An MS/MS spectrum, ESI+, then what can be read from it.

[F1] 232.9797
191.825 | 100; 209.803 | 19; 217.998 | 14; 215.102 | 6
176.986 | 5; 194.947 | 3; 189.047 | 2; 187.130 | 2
Reads as inorganic or metal-containing ion. (p = 0.80). It comes off at 5.5 min. CE 35.

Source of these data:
Mass spectrometer: LTQ-FT (Thermo Fisher Scientific)
Sample: a blank or control run
Title: LC-MS analysis of parsley
